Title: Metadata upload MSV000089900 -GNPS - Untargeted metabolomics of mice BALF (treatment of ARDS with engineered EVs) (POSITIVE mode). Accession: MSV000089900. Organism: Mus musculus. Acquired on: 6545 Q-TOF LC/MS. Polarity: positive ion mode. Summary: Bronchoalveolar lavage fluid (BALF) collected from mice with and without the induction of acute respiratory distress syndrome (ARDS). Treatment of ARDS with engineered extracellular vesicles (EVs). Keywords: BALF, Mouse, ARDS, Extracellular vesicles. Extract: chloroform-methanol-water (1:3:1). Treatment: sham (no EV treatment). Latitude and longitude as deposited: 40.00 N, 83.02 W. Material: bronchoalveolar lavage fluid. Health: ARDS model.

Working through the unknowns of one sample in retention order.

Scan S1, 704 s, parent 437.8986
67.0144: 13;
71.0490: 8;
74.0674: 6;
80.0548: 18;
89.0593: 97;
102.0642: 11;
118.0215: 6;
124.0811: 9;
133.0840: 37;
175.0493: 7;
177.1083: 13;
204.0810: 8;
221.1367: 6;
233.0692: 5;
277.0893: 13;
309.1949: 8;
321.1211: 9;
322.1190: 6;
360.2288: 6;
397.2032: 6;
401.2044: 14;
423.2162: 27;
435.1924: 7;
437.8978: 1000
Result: Not annotated.

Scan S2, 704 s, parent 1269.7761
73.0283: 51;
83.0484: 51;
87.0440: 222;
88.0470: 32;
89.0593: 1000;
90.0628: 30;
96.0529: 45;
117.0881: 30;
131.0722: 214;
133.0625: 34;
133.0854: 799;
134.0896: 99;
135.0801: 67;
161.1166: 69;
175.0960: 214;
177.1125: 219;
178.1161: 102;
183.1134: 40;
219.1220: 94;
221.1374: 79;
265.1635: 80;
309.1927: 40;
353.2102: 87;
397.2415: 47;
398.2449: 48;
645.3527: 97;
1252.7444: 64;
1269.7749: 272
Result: No confident match or formula.

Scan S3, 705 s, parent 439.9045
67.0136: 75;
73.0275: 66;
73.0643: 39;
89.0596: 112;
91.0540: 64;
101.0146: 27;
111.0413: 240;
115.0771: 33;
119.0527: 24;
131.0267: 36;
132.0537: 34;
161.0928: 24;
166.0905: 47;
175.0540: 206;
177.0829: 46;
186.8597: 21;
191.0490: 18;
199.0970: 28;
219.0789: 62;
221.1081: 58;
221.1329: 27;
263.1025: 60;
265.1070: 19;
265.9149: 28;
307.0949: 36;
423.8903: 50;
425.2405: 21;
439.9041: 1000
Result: Unassigned.

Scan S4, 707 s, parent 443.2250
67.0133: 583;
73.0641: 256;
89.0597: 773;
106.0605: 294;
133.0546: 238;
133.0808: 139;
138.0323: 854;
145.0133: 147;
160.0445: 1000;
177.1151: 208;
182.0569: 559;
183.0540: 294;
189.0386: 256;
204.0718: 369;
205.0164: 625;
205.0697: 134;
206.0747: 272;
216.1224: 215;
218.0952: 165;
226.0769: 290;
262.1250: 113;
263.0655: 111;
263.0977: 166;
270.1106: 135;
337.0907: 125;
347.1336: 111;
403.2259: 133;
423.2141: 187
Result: No confident match or formula.

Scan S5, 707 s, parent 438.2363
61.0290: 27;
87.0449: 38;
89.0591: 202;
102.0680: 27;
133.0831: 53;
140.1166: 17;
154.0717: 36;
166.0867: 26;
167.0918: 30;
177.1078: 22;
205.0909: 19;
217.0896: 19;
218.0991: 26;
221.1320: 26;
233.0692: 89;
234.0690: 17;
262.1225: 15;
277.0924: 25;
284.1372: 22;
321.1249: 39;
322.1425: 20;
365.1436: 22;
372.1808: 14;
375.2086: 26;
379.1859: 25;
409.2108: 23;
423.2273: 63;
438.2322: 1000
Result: Not annotated.

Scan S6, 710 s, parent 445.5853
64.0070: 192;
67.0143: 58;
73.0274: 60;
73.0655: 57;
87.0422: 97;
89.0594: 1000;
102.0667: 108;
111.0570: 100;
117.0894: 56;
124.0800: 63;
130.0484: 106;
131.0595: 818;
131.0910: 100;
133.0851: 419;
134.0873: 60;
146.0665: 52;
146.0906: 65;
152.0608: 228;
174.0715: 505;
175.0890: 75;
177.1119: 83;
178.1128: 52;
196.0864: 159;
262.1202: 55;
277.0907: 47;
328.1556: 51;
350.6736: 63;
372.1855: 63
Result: No confident match or formula.

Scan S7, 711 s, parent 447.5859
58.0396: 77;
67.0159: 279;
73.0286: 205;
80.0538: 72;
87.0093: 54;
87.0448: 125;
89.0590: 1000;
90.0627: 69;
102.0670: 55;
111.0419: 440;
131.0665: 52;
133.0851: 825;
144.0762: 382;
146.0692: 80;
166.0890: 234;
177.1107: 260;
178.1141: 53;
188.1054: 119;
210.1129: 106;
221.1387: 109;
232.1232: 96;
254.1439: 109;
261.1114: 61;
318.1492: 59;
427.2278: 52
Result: No annotation.

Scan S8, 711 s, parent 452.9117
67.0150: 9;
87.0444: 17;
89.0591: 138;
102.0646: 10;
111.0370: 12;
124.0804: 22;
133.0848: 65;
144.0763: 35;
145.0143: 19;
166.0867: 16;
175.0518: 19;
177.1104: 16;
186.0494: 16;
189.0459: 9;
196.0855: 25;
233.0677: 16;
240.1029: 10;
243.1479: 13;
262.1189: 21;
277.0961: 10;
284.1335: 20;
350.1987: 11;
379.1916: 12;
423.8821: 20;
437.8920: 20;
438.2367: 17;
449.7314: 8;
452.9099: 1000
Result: No confident match or formula.

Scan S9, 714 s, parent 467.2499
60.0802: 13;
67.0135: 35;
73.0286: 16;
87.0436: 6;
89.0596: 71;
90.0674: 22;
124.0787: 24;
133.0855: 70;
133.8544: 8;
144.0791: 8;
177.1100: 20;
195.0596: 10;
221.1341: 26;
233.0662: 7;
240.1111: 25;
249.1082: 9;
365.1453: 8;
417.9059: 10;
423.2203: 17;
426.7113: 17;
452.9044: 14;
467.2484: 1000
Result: Not annotated.

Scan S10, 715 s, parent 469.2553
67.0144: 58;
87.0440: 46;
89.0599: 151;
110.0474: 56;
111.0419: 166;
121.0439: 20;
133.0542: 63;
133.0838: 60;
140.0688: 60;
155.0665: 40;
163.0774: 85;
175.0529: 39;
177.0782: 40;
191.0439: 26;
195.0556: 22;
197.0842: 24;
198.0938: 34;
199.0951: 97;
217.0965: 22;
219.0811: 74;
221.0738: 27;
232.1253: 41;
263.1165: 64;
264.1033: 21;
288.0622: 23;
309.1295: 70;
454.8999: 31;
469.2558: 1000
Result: No confident match or formula.

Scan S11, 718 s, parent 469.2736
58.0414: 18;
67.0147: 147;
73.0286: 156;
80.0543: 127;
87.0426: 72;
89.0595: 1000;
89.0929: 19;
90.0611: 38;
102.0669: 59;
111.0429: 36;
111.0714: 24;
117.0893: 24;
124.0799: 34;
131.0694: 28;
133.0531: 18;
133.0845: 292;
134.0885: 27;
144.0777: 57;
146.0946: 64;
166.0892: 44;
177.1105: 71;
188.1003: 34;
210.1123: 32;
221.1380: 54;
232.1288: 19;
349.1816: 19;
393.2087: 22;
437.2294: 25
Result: No confident match or formula.

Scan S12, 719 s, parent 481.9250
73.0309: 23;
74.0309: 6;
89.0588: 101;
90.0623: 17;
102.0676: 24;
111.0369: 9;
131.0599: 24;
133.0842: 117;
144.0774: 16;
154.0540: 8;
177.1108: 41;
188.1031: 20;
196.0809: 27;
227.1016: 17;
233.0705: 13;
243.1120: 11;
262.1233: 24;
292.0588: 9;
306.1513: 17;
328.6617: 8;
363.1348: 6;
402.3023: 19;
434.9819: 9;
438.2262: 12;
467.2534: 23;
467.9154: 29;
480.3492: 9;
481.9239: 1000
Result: Unknown.

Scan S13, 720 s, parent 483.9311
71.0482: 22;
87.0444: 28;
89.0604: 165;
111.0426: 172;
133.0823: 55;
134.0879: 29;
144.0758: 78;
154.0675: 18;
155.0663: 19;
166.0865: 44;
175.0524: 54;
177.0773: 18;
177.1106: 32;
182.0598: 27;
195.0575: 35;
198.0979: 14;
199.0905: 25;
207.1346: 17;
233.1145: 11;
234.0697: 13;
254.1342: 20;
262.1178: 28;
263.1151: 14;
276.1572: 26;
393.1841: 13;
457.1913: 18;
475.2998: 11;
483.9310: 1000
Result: No confident match or formula.

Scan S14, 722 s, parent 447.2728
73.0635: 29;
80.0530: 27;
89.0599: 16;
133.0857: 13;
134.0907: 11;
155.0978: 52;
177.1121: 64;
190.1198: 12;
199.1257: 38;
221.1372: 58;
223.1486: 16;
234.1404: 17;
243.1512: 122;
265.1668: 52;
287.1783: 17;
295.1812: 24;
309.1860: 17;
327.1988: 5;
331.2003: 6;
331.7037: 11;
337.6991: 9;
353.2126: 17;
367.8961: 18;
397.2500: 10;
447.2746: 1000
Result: No confident match or formula.

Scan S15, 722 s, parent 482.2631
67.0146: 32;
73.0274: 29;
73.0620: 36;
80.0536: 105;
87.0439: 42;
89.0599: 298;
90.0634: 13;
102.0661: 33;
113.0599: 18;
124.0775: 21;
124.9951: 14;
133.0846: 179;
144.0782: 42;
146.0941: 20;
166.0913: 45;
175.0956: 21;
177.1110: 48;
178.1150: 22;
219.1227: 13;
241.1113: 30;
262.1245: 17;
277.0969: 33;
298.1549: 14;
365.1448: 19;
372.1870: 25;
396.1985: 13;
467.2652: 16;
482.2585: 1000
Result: Unknown.

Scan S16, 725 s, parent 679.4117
79.0522: 98;
81.0327: 438 [C5H5O+];
83.0481: 462 [C5H7O+];
84.0507: 101;
87.0429: 147 [C4H7O2+];
89.0594: 1000 [C4H9O2+];
93.0720: 84;
97.0646: 107 [C6H9O+];
99.0444: 186 [C5H7O2+];
107.0483: 96 [C7H7O+];
109.0613: 156;
111.0802: 94 [C7H11O+];
113.0592: 108 [C6H9O2+];
131.0828: 119;
133.0858: 694 [C6H13O3+];
163.1133: 123;
170.0880: 219;
175.0928: 115;
177.1145: 200;
183.1163: 85 [C14H15+];
185.1308: 170 [C14H17+];
207.1176: 93;
219.1341: 108;
263.1633: 96 [C16H23O3+];
327.1887: 88;
360.7035: 106;
364.2127: 146;
420.2394: 98
Result: [M+H]+ of C30H62O16, probably HO-PEG15-OH, OCCOCCOCCOCCOCCOCCOCCOCCOCCOCCOCCOCCOCCOCCOCCO. A better scan would help confirm this. Confidence 0.81.
Possible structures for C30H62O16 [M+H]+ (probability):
  HO-PEG15-OH, OCCOCCOCCOCCOCCOCCOCCOCCOCCOCCOCCOCCOCCOCCOCCO (81%)
  none of these (19%)

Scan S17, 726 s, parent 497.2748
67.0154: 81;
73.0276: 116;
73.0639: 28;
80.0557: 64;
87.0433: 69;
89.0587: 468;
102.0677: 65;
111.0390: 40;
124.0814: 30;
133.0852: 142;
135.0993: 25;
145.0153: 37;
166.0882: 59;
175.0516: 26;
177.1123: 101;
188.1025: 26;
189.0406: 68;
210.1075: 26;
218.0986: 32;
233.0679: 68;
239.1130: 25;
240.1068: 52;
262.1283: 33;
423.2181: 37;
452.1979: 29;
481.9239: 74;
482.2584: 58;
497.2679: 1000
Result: Unknown.

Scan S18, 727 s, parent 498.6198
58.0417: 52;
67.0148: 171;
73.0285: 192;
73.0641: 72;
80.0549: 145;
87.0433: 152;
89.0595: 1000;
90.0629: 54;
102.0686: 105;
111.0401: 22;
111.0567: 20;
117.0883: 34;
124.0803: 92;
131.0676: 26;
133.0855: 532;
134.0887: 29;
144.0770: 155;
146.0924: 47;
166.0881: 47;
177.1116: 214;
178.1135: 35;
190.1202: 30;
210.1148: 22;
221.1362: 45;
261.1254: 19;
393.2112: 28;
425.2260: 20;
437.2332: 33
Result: Unassigned.

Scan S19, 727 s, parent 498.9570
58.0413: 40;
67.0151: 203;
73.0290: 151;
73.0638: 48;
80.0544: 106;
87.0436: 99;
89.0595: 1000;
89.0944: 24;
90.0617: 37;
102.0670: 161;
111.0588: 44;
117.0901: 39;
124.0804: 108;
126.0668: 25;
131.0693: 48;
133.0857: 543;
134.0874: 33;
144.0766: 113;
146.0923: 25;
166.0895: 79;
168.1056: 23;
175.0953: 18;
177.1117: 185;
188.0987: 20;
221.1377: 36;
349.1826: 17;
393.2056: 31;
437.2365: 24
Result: Unassigned.
